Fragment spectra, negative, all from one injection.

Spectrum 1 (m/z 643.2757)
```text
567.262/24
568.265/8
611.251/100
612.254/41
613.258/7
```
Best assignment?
Losses from the precursor: CH4O to 611.251. Main product ions: 611.251 C34H35N4O7-, 567.262 C33H35N4O5-. C35H39N4O8-; most likely C35H40N4O8 as [M-H]-. No structure assigned. Likely class: Tetrapyrroles and derivatives. Eluted at 3612 s. Energy setting: 35.
Ranked candidates for C35H40N4O8 [M-H]-: C=CC1=C(C)C(Cc2[nH]c(C3c4[nH]c(Cc5[nH]c(C=O)c(C)c5CCO)c(C)c4C(=O)C3C(=O)OC)c(CCC(=O)O)c2C)NC1=O (0.13); other (0.87)

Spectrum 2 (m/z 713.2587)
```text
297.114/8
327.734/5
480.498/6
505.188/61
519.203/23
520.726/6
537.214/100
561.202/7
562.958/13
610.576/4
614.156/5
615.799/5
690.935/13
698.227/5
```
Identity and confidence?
Fragment formulas: 537.214 C30H33O9-, 505.188 C29H29O8-. Tentative composition C40H41O12-. Eluted at 4571 s. Energy setting: 35.
Ranked candidates for C40H42O12 [M-H]-: COc1cc(C=CC(=O)OCC(Cc2ccc(O)c(OC)c2)C(COC(=O)C=Cc2ccc(O)c(OC)c2)Cc2ccc(O)c(OC)c2)ccc1O (0.20); COc1ccc(C=CC(=O)OCC(Cc2ccc(O)c(OC)c2)C(COC(=O)C=Cc2ccc(O)c(OC)c2)Cc2ccc(O)c(OC)c2)cc1O (0.05); other (0.75)

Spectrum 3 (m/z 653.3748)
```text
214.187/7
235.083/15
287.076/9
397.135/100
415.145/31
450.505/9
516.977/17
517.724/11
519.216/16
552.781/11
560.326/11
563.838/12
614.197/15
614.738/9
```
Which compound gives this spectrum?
Fragments: 415.145 C15H27O13-, 397.135 C15H25O12-. Tentative composition C31H57O14-. Eluted at 4740 s. Energy setting: 35.

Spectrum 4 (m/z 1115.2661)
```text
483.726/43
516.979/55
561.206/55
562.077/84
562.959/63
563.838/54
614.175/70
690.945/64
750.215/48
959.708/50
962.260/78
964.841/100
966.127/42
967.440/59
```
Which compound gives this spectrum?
Tentative composition C54H51O26-. Much of the strong signal is not assigned to this ion. Eluted at 3382 s. Energy setting: 35.

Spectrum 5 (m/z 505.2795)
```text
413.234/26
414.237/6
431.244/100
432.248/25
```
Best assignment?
Peaks explained: 431.244 C25H35O6-, 413.234 C25H33O5-. Tentative composition C28H41O8-. Eluted at 4670 s. Energy setting: 35.

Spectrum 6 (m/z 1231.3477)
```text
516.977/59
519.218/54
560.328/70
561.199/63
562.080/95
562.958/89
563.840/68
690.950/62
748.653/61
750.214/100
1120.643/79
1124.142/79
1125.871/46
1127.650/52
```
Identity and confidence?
Tentative composition C60H63O28-. Another ion of the same compound would help confirm this. Much of the strong signal is not assigned to this ion. Eluted at 3360 s. Energy setting: 35.

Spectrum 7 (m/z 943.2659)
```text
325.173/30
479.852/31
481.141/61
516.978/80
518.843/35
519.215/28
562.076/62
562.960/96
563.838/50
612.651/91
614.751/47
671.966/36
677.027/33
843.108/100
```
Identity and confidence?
Tentative composition C48H47O20-. This scan alone may not settle the call. Much of the strong signal is not assigned to this ion. Eluted at 3481 s. Energy setting: 35.

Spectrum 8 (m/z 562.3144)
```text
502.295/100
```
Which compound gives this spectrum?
Losses from the precursor: C2H4O2 to 502.295. Tentative composition C27H49NO9P-. This scan alone may not settle the call. Eluted at 4685 s. Energy setting: 35.

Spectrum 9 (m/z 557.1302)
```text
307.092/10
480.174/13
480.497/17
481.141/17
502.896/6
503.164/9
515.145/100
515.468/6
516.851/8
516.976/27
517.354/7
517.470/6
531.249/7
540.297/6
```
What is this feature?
Tentative composition C27H25O13-. This scan alone may not settle the call. Much of the strong signal is not assigned to this ion. Eluted at 3391 s. Energy setting: 35.

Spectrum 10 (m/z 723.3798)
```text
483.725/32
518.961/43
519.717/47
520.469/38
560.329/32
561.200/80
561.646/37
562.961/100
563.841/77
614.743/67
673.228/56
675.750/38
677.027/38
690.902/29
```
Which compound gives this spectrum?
Tentative composition C34H59O16-. Much of the strong signal is not assigned to this ion. Eluted at 4534 s. Energy setting: 35.

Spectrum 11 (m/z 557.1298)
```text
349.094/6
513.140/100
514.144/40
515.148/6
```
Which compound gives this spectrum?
Losses from the precursor: CO2 to 513.140. Fragment formulas: 513.140 C26H25O11-, 349.094 C17H17O8-. C27H25O13-; most likely C27H26O13 as [M-H]-. No structure assigned. Eluted at 3378 s. Energy setting: 35.

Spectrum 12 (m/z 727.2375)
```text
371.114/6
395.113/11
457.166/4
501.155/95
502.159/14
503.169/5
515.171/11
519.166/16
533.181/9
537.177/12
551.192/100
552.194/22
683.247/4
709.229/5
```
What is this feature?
Ranked ion formulas (unconfirmed): C35H39N2O15- 0.10. Eluted at 4517 s. Energy setting: 35.

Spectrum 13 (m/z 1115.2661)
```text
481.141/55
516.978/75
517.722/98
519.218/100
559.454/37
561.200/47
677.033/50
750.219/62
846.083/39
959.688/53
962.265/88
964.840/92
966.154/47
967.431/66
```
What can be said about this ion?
Fragments: 519.218 C34H31O5-, 481.141 C15H29O17-. Tentative composition C54H51O26-. Much of the strong signal is not assigned to this ion. Eluted at 3374 s. Energy setting: 35.

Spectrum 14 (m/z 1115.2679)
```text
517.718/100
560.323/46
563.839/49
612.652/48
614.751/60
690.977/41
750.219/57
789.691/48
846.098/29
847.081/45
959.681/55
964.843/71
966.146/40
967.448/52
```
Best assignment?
Tentative composition C54H51O26-. Another ion of the same compound would help confirm this. Much of the strong signal is not assigned to this ion. Eluted at 3311 s. Energy setting: 35.

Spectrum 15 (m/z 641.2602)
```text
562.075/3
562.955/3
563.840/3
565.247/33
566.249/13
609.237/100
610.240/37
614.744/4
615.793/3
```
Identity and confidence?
Tentative composition C34H41O12-. Eluted at 3926 s. Energy setting: 35.

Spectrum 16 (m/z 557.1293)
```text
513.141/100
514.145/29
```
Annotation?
Losses from the precursor: CO2 to 513.141. Ranked ion formulas (unconfirmed): C27H25O13- 0.64. Top candidate: [M-H]- of C27H26O13. Eluted at 3657 s. Energy setting: 35.

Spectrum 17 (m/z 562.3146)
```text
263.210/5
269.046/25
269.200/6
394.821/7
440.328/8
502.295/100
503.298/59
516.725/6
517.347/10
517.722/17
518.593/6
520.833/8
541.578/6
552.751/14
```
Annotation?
Losses from the precursor: C2H4O2 to 502.295. Main product ions: 502.295 C25H45NO7P-, 269.046 C15H9O5-. Tentative composition C27H49NO9P-. Eluted at 4618 s. Energy setting: 35.

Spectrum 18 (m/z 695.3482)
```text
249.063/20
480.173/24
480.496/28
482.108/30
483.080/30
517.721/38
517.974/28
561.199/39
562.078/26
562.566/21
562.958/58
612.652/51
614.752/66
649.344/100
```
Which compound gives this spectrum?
Losses from the precursor: CH2O2 to 649.344. Tentative composition C32H55O16-. Much of the strong signal is not assigned to this ion. Eluted at 4124 s. Energy setting: 35.

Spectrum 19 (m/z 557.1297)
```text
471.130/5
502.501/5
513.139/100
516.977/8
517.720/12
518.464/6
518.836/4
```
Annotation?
Losses from the precursor: CO2 to 513.139. C27H25O13-; most likely C27H26O13 as [M-H]-. No structure assigned. This scan alone may not settle the call. Eluted at 3300 s. Energy setting: 35.

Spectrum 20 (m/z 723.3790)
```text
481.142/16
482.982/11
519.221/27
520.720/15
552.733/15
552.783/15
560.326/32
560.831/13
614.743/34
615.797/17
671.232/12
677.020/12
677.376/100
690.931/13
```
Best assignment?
Losses from the precursor: CH2O2 to 677.376. Tentative composition C34H59O16-. Much of the strong signal is not assigned to this ion. Eluted at 4648 s. Energy setting: 35.

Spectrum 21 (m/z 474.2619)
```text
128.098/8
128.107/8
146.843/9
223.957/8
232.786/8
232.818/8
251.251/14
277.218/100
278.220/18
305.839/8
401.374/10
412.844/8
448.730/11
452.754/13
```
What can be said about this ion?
Probably LPE 18:3, C23H42NO7P, as [M-H]-. Eluted at 4440 s. Energy setting: 35.

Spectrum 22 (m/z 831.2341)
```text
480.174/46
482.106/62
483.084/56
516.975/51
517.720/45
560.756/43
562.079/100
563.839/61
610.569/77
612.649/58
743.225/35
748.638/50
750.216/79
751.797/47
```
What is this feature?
Tentative composition C39H43O20-. This scan alone may not settle the call. Much of the strong signal is not assigned to this ion. Eluted at 3423 s. Energy setting: 35.

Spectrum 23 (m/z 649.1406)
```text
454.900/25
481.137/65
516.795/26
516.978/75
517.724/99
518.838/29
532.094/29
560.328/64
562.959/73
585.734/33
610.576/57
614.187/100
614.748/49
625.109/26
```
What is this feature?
Tentative composition C29H29O17-. Much of the strong signal is not assigned to this ion. Eluted at 3848 s. Energy setting: 35.

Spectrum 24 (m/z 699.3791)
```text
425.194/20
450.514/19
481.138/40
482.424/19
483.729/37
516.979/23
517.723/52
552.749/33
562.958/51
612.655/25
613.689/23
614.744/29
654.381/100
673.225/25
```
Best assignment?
Tentative composition C32H59O16-. Another ion of the same compound would help confirm this. Much of the strong signal is not assigned to this ion. Eluted at 4743 s. Energy setting: 35.

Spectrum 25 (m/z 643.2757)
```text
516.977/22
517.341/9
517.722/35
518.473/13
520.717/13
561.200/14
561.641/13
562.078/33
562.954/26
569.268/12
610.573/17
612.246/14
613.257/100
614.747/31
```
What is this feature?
Tentative composition C35H39N4O8-. This scan alone may not settle the call. Much of the strong signal is not assigned to this ion. Eluted at 3614 s. Energy setting: 35.

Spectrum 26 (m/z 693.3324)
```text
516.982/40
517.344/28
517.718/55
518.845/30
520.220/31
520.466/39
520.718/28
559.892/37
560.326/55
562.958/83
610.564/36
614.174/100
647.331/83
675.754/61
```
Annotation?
Tentative composition C32H53O16-. Much of the strong signal is not assigned to this ion. Eluted at 3901 s. Energy setting: 35.

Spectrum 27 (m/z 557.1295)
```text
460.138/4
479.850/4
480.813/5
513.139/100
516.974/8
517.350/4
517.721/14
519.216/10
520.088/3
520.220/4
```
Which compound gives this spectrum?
Losses from the precursor: CO2 to 513.139. Ranked ion formulas (unconfirmed): C27H25O13- 0.29. Eluted at 3434 s. Energy setting: 35.

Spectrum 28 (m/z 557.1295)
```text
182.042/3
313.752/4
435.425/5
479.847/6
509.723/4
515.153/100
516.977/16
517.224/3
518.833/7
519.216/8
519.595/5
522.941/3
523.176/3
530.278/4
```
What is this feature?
Tentative composition C27H25O13-. This scan alone may not settle the call. Much of the strong signal is not assigned to this ion. Eluted at 3318 s. Energy setting: 35.

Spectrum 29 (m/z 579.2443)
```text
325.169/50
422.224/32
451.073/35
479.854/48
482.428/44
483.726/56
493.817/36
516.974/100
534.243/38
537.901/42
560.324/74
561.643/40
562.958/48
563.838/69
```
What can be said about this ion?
Tentative composition C29H39O12-. This scan alone may not settle the call. Much of the strong signal is not assigned to this ion. Eluted at 3727 s. Energy setting: 35.

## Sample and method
Listed for the study as a whole: Petroselinum crispum, blank sample
Acquired on: LTQ-FT (Thermo Fisher Scientific)
Run details: organism: Petroselinum crispum; tissue: shoot; cultivar: Paramount
Dataset: LC-MS analysis of parsley
Accession: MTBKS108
